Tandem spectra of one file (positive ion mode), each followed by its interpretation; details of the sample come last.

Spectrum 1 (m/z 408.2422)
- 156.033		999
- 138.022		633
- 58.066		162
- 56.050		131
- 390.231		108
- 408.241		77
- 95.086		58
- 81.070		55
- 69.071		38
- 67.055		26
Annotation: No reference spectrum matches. Formula candidates: C19H38NO6S+ 0.80. Top candidate: [M+H]+ of C19H37NO6S. Assuming C19H38NO6S+: fragment formulas: 390.231 C19H36NO5S+, 156.033 C3H10NO4S+, 138.022 C3H8NO3S+, 95.086 C7H11+, 81.070 C6H9+, 58.066 C3H8N+, 56.050 C3H6N+. Losses from the precursor: H2O to 390.231. Elutes at 8.8 min.

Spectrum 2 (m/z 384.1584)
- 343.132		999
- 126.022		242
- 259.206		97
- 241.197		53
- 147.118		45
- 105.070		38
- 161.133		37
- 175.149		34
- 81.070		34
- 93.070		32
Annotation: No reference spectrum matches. Formula candidates: C17H26N3O5S+ 0.16. Elutes at 8.9 min.

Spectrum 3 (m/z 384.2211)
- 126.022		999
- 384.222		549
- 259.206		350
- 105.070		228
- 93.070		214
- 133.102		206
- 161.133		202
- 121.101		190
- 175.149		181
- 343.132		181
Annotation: A weak lead: FA 18:4 amide of taurine, C20H33NO4S, [M+H]+. Estimated probability 0.60. Elutes at 8.9 min.
Peak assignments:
  m/z 384.222 precursor
  m/z 259.206 C18H27O+
  m/z 175.149 C13H19+
  m/z 161.133 C12H17+
  m/z 133.102 C10H13+
  m/z 126.022 C2H8NO3S+
  m/z 121.101 C9H13+
  m/z 105.070 C8H9+
  m/z 93.070 C7H9+

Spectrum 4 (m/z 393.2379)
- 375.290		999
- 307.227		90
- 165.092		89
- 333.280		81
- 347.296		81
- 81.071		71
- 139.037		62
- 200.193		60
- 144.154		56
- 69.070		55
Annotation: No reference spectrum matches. No confident formula. By mass alone: 81.071 C6H9+, 69.070 C5H9+. Elutes at 9.7 min.

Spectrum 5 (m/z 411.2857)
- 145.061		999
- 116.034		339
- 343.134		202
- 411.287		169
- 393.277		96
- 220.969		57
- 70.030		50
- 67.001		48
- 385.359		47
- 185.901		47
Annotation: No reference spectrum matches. Formula candidates: C22H39N2O5+ 0.89. Top candidate: [M+H]+ of C22H38N2O5. Assuming C22H39N2O5+: assigned ions: 393.277 C22H37N2O4+, 145.061 C5H9N2O3+, 116.034 C4H6NO3+, 70.030 C3H4NO+. Elutes at 9.2 min.

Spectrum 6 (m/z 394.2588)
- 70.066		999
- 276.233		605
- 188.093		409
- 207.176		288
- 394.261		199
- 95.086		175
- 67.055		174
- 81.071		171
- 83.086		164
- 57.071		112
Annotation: Best ion formula, uncertain: C22H36NO5+. Estimated probability 0.65. Elutes at 9.6 min.
Peak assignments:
  m/z 394.261 precursor
  m/z 276.233 C18H30NO+
  m/z 207.176 C14H23O+
  m/z 188.093 C8H14NO4+
  m/z 95.086 C7H11+
  m/z 83.086 C6H11+
  m/z 81.071 C6H9+
  m/z 70.066 C4H8N+
  m/z 67.055 C5H7+
  m/z 57.071 C4H9+

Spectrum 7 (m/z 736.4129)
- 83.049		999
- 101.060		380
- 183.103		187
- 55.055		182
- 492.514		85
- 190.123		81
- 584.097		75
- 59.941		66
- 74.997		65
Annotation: Best ion formula, uncertain: C35H62NO15+. Estimated probability 0.66. Elutes at 9.5 min.
Peak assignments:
  m/z 190.123 C12H16NO+
  m/z 183.103 C10H15O3+
  m/z 101.060 C5H9O2+
  m/z 83.049 C5H7O+
  m/z 55.055 C4H7+

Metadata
Source: Cyanobacteria
MS platform: Q Exactive
Method: Q Exactive positive, data-dependent top 11
Dataset: Cyanobacteria 2286 metabolomics on Q Exactive
Tags: Cyanobacteria
MassIVE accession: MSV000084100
